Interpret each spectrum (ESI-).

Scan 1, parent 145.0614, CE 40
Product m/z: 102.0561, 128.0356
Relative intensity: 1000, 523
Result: [M-H]- of C5H10N2O3, probably Glutamine, NC(=O)CCC(N)C(=O)O. Retention 663 s.
Annotated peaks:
- 102.0561 C4H8NO2- (loss of HNCO)
- 128.0356 C5H6NO3- (loss of NH3)
Possible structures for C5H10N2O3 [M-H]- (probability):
- 0.83 Glutamine, NC(=O)CCC(N)C(=O)O
- 0.17 none of these

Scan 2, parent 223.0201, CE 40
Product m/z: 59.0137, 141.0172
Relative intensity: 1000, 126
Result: Probably not a sample metabolite as such: salt cluster ion, C6H9O6Na2-. Retention 673 s.

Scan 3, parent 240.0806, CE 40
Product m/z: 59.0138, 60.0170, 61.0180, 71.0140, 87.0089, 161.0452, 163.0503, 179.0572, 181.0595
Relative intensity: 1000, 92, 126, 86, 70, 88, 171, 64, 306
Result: Ion formula C8H15O8-; adduct and structure open. What was isolated is the M+1 isotope of that ion. Retention 678 s.

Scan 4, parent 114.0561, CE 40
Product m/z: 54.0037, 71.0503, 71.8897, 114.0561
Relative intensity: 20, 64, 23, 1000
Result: C5H8NO2-; most likely C5H9NO2 as [M-H]-. No structure assigned. Retention 718 s.
Annotated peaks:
- 71.0503 C4H7O- (loss of HNCO)
- 114.0561 C5H8NO2- precursor

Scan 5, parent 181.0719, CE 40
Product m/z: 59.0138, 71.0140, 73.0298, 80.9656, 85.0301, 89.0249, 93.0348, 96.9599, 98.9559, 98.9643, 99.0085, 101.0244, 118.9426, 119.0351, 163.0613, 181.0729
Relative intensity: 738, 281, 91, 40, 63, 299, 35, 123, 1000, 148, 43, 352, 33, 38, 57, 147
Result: Ion formula C6H13O6-; adduct and structure open. Retention 755 s.
Annotated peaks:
- 59.0138 C2H3O2-
- 71.0140 C3H3O2-
- 73.0298 C3H5O2-
- 85.0301 C4H5O2- (loss of C2H8O4)
- 89.0249 C3H5O3- (loss of C3H8O3)
- 99.0085 C4H3O3- (loss of C2H10O3)
- 101.0244 C4H5O3- (loss of C2H8O3)
- 163.0613 C6H11O5- (loss of H2O)
- 181.0729 C6H13O6- precursor

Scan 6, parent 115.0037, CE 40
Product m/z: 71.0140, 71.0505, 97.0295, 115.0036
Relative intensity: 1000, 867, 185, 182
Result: C4H3O4-; most likely C4H4O4 as [M-H]-. No structure assigned. The spectrum may be mixed. Retention 762 s.

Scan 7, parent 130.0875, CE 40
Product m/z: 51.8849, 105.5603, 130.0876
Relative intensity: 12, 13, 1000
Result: Ion formula C6H12NO2-; adduct and structure open. This scan alone may not settle the call. Retention 775 s.

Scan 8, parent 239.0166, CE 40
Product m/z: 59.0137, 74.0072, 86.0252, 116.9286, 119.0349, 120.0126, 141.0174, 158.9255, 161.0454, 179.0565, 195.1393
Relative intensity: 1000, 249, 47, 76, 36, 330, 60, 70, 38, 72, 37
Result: Tentatively Cystine, NC(CSSCC(N)C(=O)O)C(=O)O (C6H12N2O4S2, [M-H]-). Likely class: Carboxylic acids and derivatives. The spectrum may be mixed. Retention 777 s.
Annotated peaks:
- 59.0137 C2H3O2-
- 74.0072 C2H4NS-
- 86.0252 C3H4NO2-
- 120.0126 C3H6NO2S-
Possible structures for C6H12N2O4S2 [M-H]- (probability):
- 0.60 Cystine, NC(CSSCC(N)C(=O)O)C(=O)O
- 0.04 NC(CSSCC(N)C(=O)O)OC=O
- 0.36 none of these

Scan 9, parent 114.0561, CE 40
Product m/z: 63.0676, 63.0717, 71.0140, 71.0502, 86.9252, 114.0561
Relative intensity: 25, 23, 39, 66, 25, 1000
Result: C5H8NO2-; most likely C5H9NO2 as [M-H]-. No structure assigned. Retention 805 s.
Annotated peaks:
- 71.0140 C3H3O2- (loss of C2H5N)
- 71.0502 C4H7O- (loss of HNCO)
- 114.0561 C5H8NO2- precursor

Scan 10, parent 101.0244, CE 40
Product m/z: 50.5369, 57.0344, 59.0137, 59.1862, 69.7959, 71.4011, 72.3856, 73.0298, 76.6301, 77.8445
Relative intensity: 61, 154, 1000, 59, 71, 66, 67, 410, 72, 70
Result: Ion formula C4H5O3-; adduct and structure open. Retention 807 s.
Annotated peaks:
- 57.0344 C3H5O- (loss of CO2)
- 59.0137 C2H3O2- (loss of C2H2O)
- 73.0298 C3H5O2- (loss of CO)

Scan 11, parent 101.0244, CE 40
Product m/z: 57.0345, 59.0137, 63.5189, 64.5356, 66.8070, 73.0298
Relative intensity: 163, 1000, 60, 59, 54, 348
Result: Ion formula C4H5O3-; adduct and structure open. Retention 822 s.
Annotated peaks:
- 57.0345 C3H5O- (loss of CO2)
- 59.0137 C2H3O2- (loss of C2H2O)
- 73.0298 C3H5O2- (loss of CO)

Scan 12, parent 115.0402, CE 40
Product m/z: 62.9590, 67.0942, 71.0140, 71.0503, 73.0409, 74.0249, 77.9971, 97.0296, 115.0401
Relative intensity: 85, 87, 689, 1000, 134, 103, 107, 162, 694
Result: Formula candidates: C5H7O3- (58% of fragment height). Assuming C5H7O3-: peaks explained: 97.0296 C5H5O2-, 71.0503 C4H7O-, 71.0140 C3H3O2-. Mass differences fit H2O to 97.0296, CO2 to 71.0503. Retention 833 s.

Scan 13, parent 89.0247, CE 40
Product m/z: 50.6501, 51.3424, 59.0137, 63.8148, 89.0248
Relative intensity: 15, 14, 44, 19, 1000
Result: Ion formula C3H5O3-; adduct and structure open. This scan alone may not settle the call. Retention 902 s.

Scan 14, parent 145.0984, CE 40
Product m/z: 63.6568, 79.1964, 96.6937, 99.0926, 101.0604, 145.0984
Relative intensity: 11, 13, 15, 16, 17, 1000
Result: Ion formula C6H13N2O2-; adduct and structure open. Retention 945 s.

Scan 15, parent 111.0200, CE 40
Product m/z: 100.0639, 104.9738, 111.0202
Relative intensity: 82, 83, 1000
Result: Ion formula C4H3N2O2-; adduct and structure open. This scan alone may not settle the call. Retention 968 s.

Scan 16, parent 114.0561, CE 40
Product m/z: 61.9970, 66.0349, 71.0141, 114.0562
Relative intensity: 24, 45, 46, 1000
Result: C5H8NO2-; most likely C5H9NO2 as [M-H]-. No structure assigned. Retention 1058 s.
Annotated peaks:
- 66.0349 C4H4N- (loss of CH4O2)
- 71.0141 C3H3O2- (loss of C2H5N)
- 114.0562 C5H8NO2- precursor

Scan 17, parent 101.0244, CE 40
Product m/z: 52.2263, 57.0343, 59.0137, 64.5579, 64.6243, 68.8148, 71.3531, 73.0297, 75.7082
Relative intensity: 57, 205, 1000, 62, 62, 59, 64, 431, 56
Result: Ion formula C4H5O3-; adduct and structure open. Retention 1065 s.
Annotated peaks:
- 57.0343 C3H5O- (loss of CO2)
- 59.0137 C2H3O2- (loss of C2H2O)
- 73.0297 C3H5O2- (loss of CO)

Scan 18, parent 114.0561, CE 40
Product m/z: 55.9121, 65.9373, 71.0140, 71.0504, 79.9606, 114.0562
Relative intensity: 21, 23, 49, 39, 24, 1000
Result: C5H8NO2-; most likely C5H9NO2 as [M-H]-. No structure assigned. Retention 1120 s.
Annotated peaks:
- 71.0140 C3H3O2- (loss of C2H5N)
- 71.0504 C4H7O- (loss of HNCO)
- 114.0562 C5H8NO2- precursor

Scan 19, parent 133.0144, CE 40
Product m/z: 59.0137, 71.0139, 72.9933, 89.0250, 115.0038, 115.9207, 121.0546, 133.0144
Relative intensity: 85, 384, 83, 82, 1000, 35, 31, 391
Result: Ion formula C4H5O5-; adduct and structure open. This scan alone may not settle the call. The spectrum may be mixed. Retention 1134 s.
Annotated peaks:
- 59.0137 C2H3O2- (loss of C2H2O3)
- 71.0139 C3H3O2- (loss of CH2O3)
- 72.9933 C2HO3- (loss of C2H4O2)
- 89.0250 C3H5O3- (loss of CO2)
- 115.0038 C4H3O4- (loss of H2O)
- 133.0144 C4H5O5- precursor

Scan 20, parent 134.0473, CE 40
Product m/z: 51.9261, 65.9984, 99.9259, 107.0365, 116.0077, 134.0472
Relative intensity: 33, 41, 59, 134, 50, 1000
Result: Ion formula C5H4N5-; adduct and structure open. Retention 1139 s.

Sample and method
Organism: Mus musculus
Acquired on: Thermo Q Exactive Plus Orbitrap
Study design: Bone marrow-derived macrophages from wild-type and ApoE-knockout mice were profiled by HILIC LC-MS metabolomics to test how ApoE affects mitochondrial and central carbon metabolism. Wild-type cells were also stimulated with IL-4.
Genotype: ApoE knockout
Treatment: untreated
Material: bone marrow-derived macrophages
Run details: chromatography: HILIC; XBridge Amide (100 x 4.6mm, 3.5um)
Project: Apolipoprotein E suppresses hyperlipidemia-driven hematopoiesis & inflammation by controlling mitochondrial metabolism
